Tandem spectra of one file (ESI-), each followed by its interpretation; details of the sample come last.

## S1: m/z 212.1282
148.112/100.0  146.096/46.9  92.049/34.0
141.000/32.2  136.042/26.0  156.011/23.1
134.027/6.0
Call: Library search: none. Formula candidates: C11H18NO3- (score 0.73, explains 56%). If right, neutral C11H19NO3, [M-H]-. Assuming C11H18NO3-: peaks explained: 148.112 C10H14N-, 146.096 C10H12N-, 92.049 C6H6N-. Mass differences fit CH2O2 + H2O to 148.112. The spectrum may be mixed. Eluted at 606 s. Energy setting: 30.

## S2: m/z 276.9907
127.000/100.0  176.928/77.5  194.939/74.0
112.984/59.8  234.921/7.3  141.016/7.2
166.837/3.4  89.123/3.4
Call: Likely inorganic or metal-containing ion. Eluted at 606 s. Energy setting: 30.

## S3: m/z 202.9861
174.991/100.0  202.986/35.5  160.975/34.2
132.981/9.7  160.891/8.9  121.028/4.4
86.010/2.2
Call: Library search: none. Formula candidates: C6H4ClN2O4- (score 0.15, explains 71%). Mass differences fit CO to 174.991, C2H2O to 160.975. Eluted at 610 s. Energy setting: 30.

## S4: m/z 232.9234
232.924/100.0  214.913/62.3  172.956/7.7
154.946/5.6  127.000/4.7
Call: Likely inorganic or metal-containing ion. Eluted at 606 s. Energy setting: 30.

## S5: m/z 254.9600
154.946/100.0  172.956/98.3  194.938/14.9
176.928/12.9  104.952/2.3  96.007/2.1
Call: Likely inorganic or metal-containing ion. The spectrum may be mixed. Eluted at 609 s. Energy setting: 30.

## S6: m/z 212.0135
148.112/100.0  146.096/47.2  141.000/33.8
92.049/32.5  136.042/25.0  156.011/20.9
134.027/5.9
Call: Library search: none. Formula: undetermined. The spectrum may be mixed. Eluted at 607 s. Energy setting: 30.

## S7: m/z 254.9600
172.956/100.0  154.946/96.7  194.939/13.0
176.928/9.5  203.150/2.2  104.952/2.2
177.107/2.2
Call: Likely inorganic or metal-containing ion. The spectrum may be mixed. Eluted at 606 s. Energy setting: 30.

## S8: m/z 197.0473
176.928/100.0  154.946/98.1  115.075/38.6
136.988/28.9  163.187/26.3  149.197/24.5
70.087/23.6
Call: Likely inorganic or metal-containing ion. This scan alone may not settle the call. Eluted at 606 s. Energy setting: 30.

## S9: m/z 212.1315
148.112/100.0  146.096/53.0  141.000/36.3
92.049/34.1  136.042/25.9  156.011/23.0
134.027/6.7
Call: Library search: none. Formula: undetermined. The spectrum may be mixed. Eluted at 608 s. Energy setting: 30.

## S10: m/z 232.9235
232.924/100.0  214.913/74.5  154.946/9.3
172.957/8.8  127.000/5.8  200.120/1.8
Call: Likely inorganic or metal-containing ion. Eluted at 608 s. Energy setting: 30.

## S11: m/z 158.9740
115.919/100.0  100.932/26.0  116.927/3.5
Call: Likely inorganic or metal-containing ion. Eluted at 608 s. Energy setting: 30.

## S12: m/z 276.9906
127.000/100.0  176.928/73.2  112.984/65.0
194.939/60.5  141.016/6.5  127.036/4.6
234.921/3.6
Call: Likely inorganic or metal-containing ion. Eluted at 609 s. Energy setting: 30.

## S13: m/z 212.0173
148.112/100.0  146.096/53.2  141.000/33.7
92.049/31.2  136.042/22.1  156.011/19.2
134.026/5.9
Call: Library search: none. Formula: undetermined. The spectrum may be mixed. Eluted at 608 s. Energy setting: 30.

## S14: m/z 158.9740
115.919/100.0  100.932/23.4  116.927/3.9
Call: Likely inorganic or metal-containing ion. Eluted at 610 s. Energy setting: 30.

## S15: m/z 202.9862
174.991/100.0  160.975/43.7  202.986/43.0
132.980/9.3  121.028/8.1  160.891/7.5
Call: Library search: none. Formula candidates: C5H4N2O5P- (score 0.14, explains 74%). Mass differences fit CO to 174.991, C2H2O to 160.975. Eluted at 607 s. Energy setting: 30.

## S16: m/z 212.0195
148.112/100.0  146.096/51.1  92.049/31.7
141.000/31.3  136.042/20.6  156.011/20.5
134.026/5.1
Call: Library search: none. Formula: undetermined. The spectrum may be mixed. Eluted at 608 s. Energy setting: 30.

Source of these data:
Species: Homo sapiens
Mass spectrometer: Thermo Q Exactive Plus Orbitrap
Preparation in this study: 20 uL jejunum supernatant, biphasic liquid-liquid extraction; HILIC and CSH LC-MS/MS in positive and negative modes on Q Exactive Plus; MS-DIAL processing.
Time: time point 4
Material: jejunum lumen supernatant
Method: CSH, negative mode
Sample metadata: factor: Time point 4
Dataset: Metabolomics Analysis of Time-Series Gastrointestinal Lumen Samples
